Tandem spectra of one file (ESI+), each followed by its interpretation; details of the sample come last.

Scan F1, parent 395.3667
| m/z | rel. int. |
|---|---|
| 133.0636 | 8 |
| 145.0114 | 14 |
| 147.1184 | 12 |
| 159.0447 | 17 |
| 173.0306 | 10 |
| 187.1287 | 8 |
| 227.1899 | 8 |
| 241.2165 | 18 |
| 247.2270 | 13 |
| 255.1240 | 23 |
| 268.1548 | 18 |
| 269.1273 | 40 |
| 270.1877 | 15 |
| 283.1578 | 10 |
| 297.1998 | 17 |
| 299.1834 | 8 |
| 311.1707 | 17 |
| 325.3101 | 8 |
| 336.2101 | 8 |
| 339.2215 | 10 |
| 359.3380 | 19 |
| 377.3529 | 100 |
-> Ion formula probably C29H47+. A better scan would help confirm this. Much of the strong signal is not assigned to this ion. Observed at 1000 s.

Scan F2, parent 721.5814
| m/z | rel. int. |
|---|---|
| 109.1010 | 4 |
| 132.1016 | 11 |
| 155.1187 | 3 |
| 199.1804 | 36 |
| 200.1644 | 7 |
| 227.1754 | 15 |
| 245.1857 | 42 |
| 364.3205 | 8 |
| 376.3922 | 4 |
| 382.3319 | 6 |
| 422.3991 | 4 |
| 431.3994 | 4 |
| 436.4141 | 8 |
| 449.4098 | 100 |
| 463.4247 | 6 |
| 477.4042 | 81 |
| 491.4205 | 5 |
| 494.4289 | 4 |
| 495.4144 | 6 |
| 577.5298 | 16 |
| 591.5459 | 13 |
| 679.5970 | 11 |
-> Candidate ion formulas, none certain: C39H82N2O7P+ 0.09. Fragments with one fitting formula: 132.1016 C6H14NO2+. Observed at 1001 s.

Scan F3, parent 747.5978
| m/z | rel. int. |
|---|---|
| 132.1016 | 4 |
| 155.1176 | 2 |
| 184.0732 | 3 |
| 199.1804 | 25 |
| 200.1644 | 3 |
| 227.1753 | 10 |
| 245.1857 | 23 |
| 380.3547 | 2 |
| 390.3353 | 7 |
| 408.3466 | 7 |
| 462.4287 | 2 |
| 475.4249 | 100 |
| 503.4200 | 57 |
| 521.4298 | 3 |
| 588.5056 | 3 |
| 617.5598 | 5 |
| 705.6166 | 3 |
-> Candidate ion formulas, none certain: C41H84N2O7P+ 0.66. The first would be C41H83N2O7P as [M+H]+. If C41H84N2O7P+: assigned ions: 503.4200 C29H60O4P+, 475.4249 C28H60O3P+, 408.3466 C25H46NO3+, 390.3353 C25H44NO2+, 245.1857 C12H25N2O3+, 227.1753 C12H23N2O2+, 199.1804 C11H23N2O+, 132.1016 C6H14NO2+. Observed at 1003 s.

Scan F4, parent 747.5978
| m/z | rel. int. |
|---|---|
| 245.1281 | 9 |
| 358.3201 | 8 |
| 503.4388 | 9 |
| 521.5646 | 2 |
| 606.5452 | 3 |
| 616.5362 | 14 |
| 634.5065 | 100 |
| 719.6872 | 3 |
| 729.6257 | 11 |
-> Candidate ion formulas, none certain: C41H84N2O7P+ 0.39. Observed at 1003 s.

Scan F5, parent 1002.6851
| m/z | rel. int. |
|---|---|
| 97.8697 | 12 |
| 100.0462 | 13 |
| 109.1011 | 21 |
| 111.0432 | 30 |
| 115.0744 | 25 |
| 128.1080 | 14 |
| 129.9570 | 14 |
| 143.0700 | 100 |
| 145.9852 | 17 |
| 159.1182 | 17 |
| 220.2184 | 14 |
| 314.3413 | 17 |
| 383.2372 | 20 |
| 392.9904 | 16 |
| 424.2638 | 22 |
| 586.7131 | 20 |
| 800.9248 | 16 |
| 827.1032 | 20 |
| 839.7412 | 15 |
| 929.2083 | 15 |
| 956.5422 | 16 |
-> Fragments with one fitting formula: 143.0700 C7H11O3+, 109.1011 C8H13+. Observed at 1003 s.

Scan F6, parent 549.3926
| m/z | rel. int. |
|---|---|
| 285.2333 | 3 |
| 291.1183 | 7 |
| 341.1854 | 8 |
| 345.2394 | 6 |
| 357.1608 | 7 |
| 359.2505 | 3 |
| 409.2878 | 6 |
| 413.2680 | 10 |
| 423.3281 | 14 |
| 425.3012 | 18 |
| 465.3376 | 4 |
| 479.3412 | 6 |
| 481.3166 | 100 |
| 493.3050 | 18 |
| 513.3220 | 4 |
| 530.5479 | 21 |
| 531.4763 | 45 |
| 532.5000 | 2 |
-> Ion formula probably C36H53O4+. A better scan would help confirm this. Much of the strong signal is not assigned to this ion. Observed at 1004 s.

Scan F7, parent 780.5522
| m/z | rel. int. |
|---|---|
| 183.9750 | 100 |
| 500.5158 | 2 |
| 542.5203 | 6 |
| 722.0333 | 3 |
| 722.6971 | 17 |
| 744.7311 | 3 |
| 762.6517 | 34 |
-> Ion formula probably C44H79NO8P+. A better scan would help confirm this. Observed at 1005 s.

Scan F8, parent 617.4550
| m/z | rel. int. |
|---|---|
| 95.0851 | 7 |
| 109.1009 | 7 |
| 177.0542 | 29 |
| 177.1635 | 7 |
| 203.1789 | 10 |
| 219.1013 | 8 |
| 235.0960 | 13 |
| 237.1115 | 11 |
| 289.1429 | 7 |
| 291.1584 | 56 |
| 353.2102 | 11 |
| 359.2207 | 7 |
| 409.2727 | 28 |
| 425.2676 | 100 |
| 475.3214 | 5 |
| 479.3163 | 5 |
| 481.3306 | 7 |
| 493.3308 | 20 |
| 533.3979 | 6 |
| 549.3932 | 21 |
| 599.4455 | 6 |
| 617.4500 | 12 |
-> Candidate ion formulas, none certain: C41H61O4+ 0.87. The first would be C41H60O4 as [M+H]+. If C41H61O4+: peaks explained: 599.4455 C41H59O3+, 549.3932 C36H53O4+, 533.3979 C36H53O3+, 493.3308 C32H45O4+, 481.3306 C31H45O4+, 479.3163 C31H43O4+, 475.3214 C32H43O3+, 425.2676 C27H37O4+, 409.2727 C27H37O3+, 359.2207 C22H31O4+, 353.2102 C23H29O3+, 291.1584 C17H23O4+, 289.1429 C17H21O4+, 237.1115 C13H17O4+, 235.0960 C13H15O4+, 219.1013 C13H15O3+, 203.1789 C15H23+, 177.1635 C13H21+, 177.0542 C10H9O3+, 109.1009 C8H13+, 95.0851 C7H11+. Neutral losses: C5H8 to 549.3932. Observed at 1005 s.

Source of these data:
Source given for the study: soil microbial community
Mass spectrometer: LTQ Orbitrap Velos Pro
Study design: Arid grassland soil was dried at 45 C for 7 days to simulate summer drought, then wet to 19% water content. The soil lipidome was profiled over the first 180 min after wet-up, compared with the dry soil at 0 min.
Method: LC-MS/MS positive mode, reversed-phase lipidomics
Material: arid grassland soil
Time: 10 min after wet-up
Treatment: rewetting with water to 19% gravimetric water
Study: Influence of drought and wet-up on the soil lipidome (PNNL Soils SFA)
Keywords: soil lipidomics, drought, wet-up
